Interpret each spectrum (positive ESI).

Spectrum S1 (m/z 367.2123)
161.060,52 <C10H9O2+>
217.123,100 <C14H17O2+>
251.047,34
261.149,5 <C16H21O3+>
ID: Ion C20H31O6+, likely [M+H]+ of C20H30O6; structure open. It comes off at 9.1 min.

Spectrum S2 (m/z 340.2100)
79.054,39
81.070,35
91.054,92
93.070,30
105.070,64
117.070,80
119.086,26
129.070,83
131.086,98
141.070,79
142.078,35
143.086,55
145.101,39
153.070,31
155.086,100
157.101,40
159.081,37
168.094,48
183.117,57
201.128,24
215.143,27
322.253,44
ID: By mass alone: 157.101 C12H13+, 155.086 C12H11+, 145.101 C11H13+, 143.086 C11H11+, 141.070 C11H9+, 131.086 C10H11+, 129.070 C10H9+, 119.086 C9H11+, 117.070 C9H9+, 105.070 C8H9+, 93.070 C7H9+, 91.054 C7H7+, 81.070 C6H9+, 79.054 C6H7+. Often a marker: 91.054 (benzyl or tropylium); isomers are possible. Formula candidates: C22H30NS+ 0.15. It comes off at 8.9 min.

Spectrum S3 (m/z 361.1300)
81.070,14 <C6H9+>
90.055,8
93.070,10 <C7H9+>
95.086,14 <C7H11+>
97.065,33 <C6H9O+>
105.034,38 <C7H5O+>
107.086,11 <C8H11+>
109.065,8 <C7H9O+>
115.076,100 <C6H11O2+>
119.086,10 <C9H11+>
121.065,8 <C8H9O+>
129.018,10 <C5H5O4+>
133.101,9 <C10H13+>
157.101,8 <C12H13+>
159.117,9 <C12H15+>
241.123,9 <C16H17O2+>
253.086,11 <C16H13O3+>
255.138,8 <C17H19O2+>
283.169,10
301.143,9
311.163,10
329.175,13
ID: Ion C19H21O7+, likely [M+H]+ of C19H20O7; structure open. A better scan would help confirm this. It comes off at 9.0 min.

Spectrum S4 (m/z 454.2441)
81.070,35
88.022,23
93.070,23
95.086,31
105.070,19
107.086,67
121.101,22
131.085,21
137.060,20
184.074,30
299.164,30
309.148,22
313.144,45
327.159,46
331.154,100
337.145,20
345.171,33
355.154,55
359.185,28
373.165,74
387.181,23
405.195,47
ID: By mass alone: 131.085 C10H11+, 121.101 C9H13+, 107.086 C8H11+, 105.070 C8H9+, 95.086 C7H11+, 93.070 C7H9+, 81.070 C6H9+. It comes off at 9.2 min.

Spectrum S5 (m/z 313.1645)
87.044,59 <C4H7O2+>
115.075,12 <C6H11O2+>
116.079,7
121.065,100 <C8H9O+>
207.102,53 <C12H15O3+>
ID: Ion C16H25O6+, likely [M+H]+ of C16H24O6; structure open. It comes off at 8.8 min.
Possible structures for C16H24O6 [M+H]+ (probability): 0.16 COc1ccc(CCC(=O)OCCOCCOCCO)cc1 (in silico); 0.84 none of these

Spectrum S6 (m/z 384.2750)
79.054,11 <C6H7+>
81.070,25 <C6H9+>
87.044,24 <C4H7O2+>
91.054,14 <C7H7+>
93.070,22 <C7H9+>
105.070,16 <C8H9+>
109.065,10 <C7H9O+>
111.081,16 <C7H11O+>
115.075,100 <C6H11O2+>
119.086,13 <C9H11+>
121.065,8 <C8H9O+>
129.070,10 <C10H9+>
131.086,11 <C10H11+>
133.101,13 <C10H13+>
137.060,11 <C8H9O2+>
139.075,52 <C8H11O2+>
147.117,18 <C11H15+>
161.060,21 <C10H9O2+>
171.102,22 <C9H15O3+>
171.117,9 <C13H15+>
189.128,17 <C13H17O+>
217.123,80
ID: Ion C21H38NO5+, likely [M+NH4]+ of C21H34O5; structure open. It comes off at 9.1 min.

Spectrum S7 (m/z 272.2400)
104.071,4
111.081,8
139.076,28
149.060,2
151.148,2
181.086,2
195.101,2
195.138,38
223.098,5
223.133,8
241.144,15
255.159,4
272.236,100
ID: Unassigned. It comes off at 9.0 min.

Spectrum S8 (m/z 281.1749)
81.070,7 <C6H9+>
107.086,13 <C8H11+>
111.044,11 <C6H7O2+>
119.086,4 <C9H11+>
125.060,5 <C7H9O2+>
137.060,100 <C8H9O2+>
175.148,7 <C13H19+>
185.132,9 <C14H17+ (C2H8O4 lost)>
203.143,11 <C14H19O+ (C2H6O3 lost)>
213.127,8 <C15H17O+ (CH8O3 lost)>
221.154,6 <C14H21O2+ (C2H4O2 lost)>
231.138,6 <C15H19O2+ (CH6O2 lost)>
249.148,29 <C15H21O3+ (CH4O lost)>
267.159,33 <C15H23O4+ (CH2 lost)>
ID: Ion C16H25O4+, likely [M+H]+ of C16H24O4; structure open. It comes off at 9.2 min.

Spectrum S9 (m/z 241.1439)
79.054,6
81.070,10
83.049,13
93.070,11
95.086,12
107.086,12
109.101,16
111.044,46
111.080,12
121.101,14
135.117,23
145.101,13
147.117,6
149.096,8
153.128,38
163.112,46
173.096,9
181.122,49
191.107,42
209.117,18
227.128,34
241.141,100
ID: Precursor loses CH4O to 209.117, C2H4O2 to 181.122, C5H8O4 to 109.101, C6H10O4 to 95.086. Formula candidates: C13H21O4+ 0.88. Assuming C13H21O4+: fragment formulas: 227.128 C12H19O4+, 209.117 C12H17O3+, 191.107 C12H15O2+, 181.122 C11H17O2+, 173.096 C12H13O+, 163.112 C11H15O+, 153.128 C10H17O+, 149.096 C10H13O+, 147.117 C11H15+, 145.101 C11H13+, 135.117 C10H15+, 121.101 C9H13+, 111.080 C7H11O+, 111.044 C6H7O2+, 109.101 C8H13+, 107.086 C8H11+, 95.086 C7H11+, 93.070 C7H9+, 83.049 C5H7O+, 81.070 C6H9+, 79.054 C6H7+. It comes off at 9.1 min.

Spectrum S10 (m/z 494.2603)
81.070,16 <C6H9+>
83.049,31 <C5H7O+>
84.045,19
87.044,24 <C4H7O2+>
88.022,13
93.070,15 <C7H9+>
95.086,14 <C7H11+>
99.044,19 <C5H7O2+>
101.060,22 <C5H9O2+>
104.107,80
105.070,13 <C8H9+>
107.086,14 <C8H11+>
109.101,13 <C8H13+>
116.071,35
119.086,14 <C9H11+>
133.102,14 <C10H13+>
135.081,13 <C9H11O+>
145.102,12 <C11H13+>
155.071,40 <C8H11O3+>
205.106,13
248.165,17 <C15H22NO2+>
476.301,100
ID: Ion formula C22H40NO11+; adduct and structure open. Likely class: Carboxylic acids and derivatives. A better scan would help confirm this. It comes off at 9.2 min.

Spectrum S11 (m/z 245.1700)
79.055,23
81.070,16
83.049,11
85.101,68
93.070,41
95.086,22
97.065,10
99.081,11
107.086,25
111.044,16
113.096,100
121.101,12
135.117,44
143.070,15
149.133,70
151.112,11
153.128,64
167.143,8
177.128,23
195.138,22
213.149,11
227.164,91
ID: By mass alone: 167.143 C11H19O+, 153.128 C10H17O+, 113.096 C7H13O+, 99.081 C6H11O+, 97.065 C6H9O+, 95.086 C7H11+, 85.101 C6H13+, 83.049 C5H7O+, 81.070 C6H9+. It comes off at 8.7 min.

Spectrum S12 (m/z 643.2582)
81.070,3 <C6H9+>
86.097,3
95.086,2 <C7H11+>
144.081,4
195.063,25 <C8H12NaO4+>
213.073,6 <C8H14NaO5+>
281.100,39 <C12H18NaO6+>
299.110,11 <C12H20NaO7+>
313.085,7
314.088,8
367.137,27 <C16H24NaO8+>
385.147,14 <C16H26NaO9+>
453.173,13 <C20H30NaO10+>
471.183,9 <C20H32NaO11+>
539.210,7 <C24H36NaO12+>
557.220,5 <C24H38NaO13+ (C4H6O2 lost)>
643.258,100 <precursor>
ID: [M+Na]+ of C28H44O15, probably CC(O)CC(=O)OC(C)CC(=O)OC(C)CC(=O)OC(C)CC(=O)OC(C)CC(=O)OC(C)CC(=O)OC(C)CC(=O)O. Likely class: Carboxylic acids and derivatives. It comes off at 8.8 min.
Possible structures for C28H44O15 [M+Na]+ (probability): 0.77 CC(O)CC(=O)OC(C)CC(=O)OC(C)CC(=O)OC(C)CC(=O)OC(C)CC(=O)OC(C)CC(=O)OC(C)CC(=O)O; 0.23 none of these

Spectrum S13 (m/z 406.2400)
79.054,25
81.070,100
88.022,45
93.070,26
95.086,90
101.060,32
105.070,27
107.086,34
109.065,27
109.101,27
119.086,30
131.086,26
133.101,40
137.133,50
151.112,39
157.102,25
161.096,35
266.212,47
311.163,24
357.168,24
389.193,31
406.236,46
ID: By mass alone: 157.102 C12H13+, 151.112 C10H15O+, 137.133 C10H17+, 133.101 C10H13+, 131.086 C10H11+, 119.086 C9H11+, 109.101 C8H13+, 109.065 C7H9O+, 107.086 C8H11+, 105.070 C8H9+, 101.060 C5H9O2+, 95.086 C7H11+, 93.070 C7H9+, 81.070 C6H9+, 79.054 C6H7+. Formula candidates: C23H36NO3S+ 0.31. It comes off at 9.2 min.

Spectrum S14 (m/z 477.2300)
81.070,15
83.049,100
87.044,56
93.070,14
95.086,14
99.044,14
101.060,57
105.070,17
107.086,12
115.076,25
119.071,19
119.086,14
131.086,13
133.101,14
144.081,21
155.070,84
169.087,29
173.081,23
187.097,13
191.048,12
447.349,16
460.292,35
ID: By mass alone: 169.087 C9H13O3+, 155.070 C8H11O3+, 144.081 C10H10N+, 133.101 C10H13+, 131.086 C10H11+, 119.086 C9H11+, 119.071 C5H11O3+, 115.076 C6H11O2+, 107.086 C8H11+, 105.070 C8H9+, 101.060 C5H9O2+, 99.044 C5H7O2+, 95.086 C7H11+, 93.070 C7H9+, 87.044 C4H7O2+, 83.049 C5H7O+, 81.070 C6H9+. It comes off at 9.1 min.

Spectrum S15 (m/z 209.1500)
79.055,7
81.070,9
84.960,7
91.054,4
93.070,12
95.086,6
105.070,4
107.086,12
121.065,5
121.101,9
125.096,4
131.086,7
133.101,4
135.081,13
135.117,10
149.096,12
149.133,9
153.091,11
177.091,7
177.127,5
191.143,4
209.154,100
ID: No annotation. It comes off at 8.8 min.

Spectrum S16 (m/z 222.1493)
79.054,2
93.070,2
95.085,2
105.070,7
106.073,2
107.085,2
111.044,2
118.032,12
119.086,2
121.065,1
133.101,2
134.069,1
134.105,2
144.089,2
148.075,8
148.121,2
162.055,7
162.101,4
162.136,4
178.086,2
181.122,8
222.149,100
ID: Best ion formula, uncertain: C13H20NO2+. It comes off at 8.8 min.

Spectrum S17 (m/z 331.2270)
81.070,6 <C6H9+>
85.029,30 <C4H5O2+>
99.044,13 <C5H7O2+>
105.034,28 <C7H5O+>
105.070,5 <C8H9+>
117.055,100 <C5H9O3+>
137.023,10 <C7H5O3+>
147.117,7 <C11H15+>
189.127,9 <C13H17O+>
215.070,27
221.045,5
281.081,28
299.091,12
331.227,4 <precursor>
ID: Best ion formula, uncertain: C21H31O3+. This ion alone may not settle the call. It comes off at 9.1 min.

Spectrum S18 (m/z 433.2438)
81.070,9 <C6H9+>
83.049,11 <C5H7O+>
97.065,7 <C6H9O+>
101.060,28 <C5H9O2+>
111.044,86 <C6H7O2+>
115.075,27 <C6H11O2+>
129.055,65 <C6H9O3+>
143.070,58 <C7H11O3+>
147.065,28 <C6H11O4+>
161.081,85 <C7H13O4+>
183.102,21 <C10H15O3+>
201.112,36 <C10H17O4+>
215.128,100 <C11H19O4+>
273.146,8
ID: Ion C21H37O9+, likely [M+H]+ of C21H36O9; structure open. It comes off at 8.8 min.

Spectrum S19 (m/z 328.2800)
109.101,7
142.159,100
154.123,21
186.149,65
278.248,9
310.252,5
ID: By mass alone: 142.159 C9H20N+, 109.101 C8H13+. It comes off at 8.9 min.

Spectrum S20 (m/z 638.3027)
87.044,21 <C4H7O2+>
155.070,100 <C8H11O3+>
173.081,17 <C8H13O4+>
191.092,6 <C8H15O5+>
241.107,13 <C12H17O5+>
259.118,20 <C12H19O6+>
277.128,5 <C12H21O7+>
345.155,13 <C16H25O8+>
ID: [M+NH4]+ of C28H44O15, probably CC(O)CC(=O)OC(C)CC(=O)OC(C)CC(=O)OC(C)CC(=O)OC(C)CC(=O)OC(C)CC(=O)OC(C)CC(=O)O. Likely class: Carboxylic acids and derivatives. It comes off at 8.8 min.
Possible structures for C28H44O15 [M+NH4]+ (probability): 0.75 CC(O)CC(=O)OC(C)CC(=O)OC(C)CC(=O)OC(C)CC(=O)OC(C)CC(=O)OC(C)CC(=O)OC(C)CC(=O)O; 0.25 none of these

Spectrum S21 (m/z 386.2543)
87.044,38 <C4H7O2+>
121.065,34 <C8H9O+>
163.076,11 <C10H11O2+>
177.128,54 <C12H17O+ (*Cc1cc(C)c(O)c(C(C)(C)C)c1)>
207.102,100 <C12H15O3+>
263.164,20
313.164,15 <C16H25O6+ (*c1cc(CCC(=O)OCCOCCOCCO)cc(C)c1O)>
ID: [M+NH4]+ of C20H32O6, probably Cc1cc(CCC(=O)OCCOCCOCCO)cc(C(C)(C)C)c1O. Likely class: Benzene and substituted derivatives. It comes off at 8.8 min.
Possible structures for C20H32O6 [M+NH4]+ (probability): 0.80 Cc1cc(CCC(=O)OCCOCCOCCO)cc(C(C)(C)C)c1O; 0.20 none of these

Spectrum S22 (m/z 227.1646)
79.055,37 <C6H7+>
81.070,47 <C6H9+>
83.049,39 <C5H7O+>
85.101,71 <C6H13+>
93.070,74 <C7H9+>
95.086,54 <C7H11+>
100.112,93
107.086,87 <C8H11+>
111.044,34 <C6H7O2+>
113.096,100 <C7H13O+>
121.101,78 <C9H13+>
135.081,69
135.117,35 <C10H15+ (C3H8O3 lost)>
149.096,75 <C10H13O+ (C3H10O2 lost)>
149.133,69 <C11H17+ (C2H6O3 lost)>
151.112,52 <C10H15O+ (C3H8O2 lost)>
153.091,61 <C9H13O2+ (C4H10O lost)>
167.107,90 <C10H15O2+ (C3H8O lost)>
177.091,42
195.102,82
213.112,34
227.165,57 <precursor>
ID: Ion C13H23O3+, likely [M+H]+ of C13H22O3; structure open. It comes off at 8.8 min.

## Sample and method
Source given for the study: environmental samples
Acquired on: Q Exactive
Setting: coral reef, Moorea
Material: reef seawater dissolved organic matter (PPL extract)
Extract: solid-phase extraction (PPL)
Data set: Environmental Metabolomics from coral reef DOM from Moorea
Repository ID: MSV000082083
